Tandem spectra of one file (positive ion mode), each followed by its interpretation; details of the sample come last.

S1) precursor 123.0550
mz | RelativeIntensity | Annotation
78.034 | 11 | C5H4N+ (loss of CH3NO)
80.049 | 83 | C5H6N+ (loss of HNCO)
90.947 | 5 | 
96.044 | 23 | C5H6NO+ (loss of HCN)
97.010 | 6 | 
99.949 | 4 | 
123.055 | 100 | C6H7N2O+ (precursor)
Annotation: Likely Nicotinamide, NC(=O)c1cccnc1 (C6H6N2O, [M+H]+). Likely class: Pyridines and derivatives. Confidence 0.89. Observed at 598 s.
Possible structures for C6H6N2O [M+H]+ (probability): Nicotinamide, NC(=O)c1cccnc1 (89%); other (11%)

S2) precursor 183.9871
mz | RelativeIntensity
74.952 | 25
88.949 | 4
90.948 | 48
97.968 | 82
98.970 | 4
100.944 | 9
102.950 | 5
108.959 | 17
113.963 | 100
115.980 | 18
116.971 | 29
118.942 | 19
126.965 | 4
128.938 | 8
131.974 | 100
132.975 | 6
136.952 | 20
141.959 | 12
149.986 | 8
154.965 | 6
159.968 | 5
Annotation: Likely inorganic or metal-containing ion. Confidence 0.80. Observed at 598 s.

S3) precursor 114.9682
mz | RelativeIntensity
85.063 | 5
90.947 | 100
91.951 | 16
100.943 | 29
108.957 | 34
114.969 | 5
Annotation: Likely inorganic or metal-containing ion. This scan alone may not settle the call. Confidence 0.78. Observed at 598 s.

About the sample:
Organism: Mus musculus
Mass spectrometer: maXis
Preparation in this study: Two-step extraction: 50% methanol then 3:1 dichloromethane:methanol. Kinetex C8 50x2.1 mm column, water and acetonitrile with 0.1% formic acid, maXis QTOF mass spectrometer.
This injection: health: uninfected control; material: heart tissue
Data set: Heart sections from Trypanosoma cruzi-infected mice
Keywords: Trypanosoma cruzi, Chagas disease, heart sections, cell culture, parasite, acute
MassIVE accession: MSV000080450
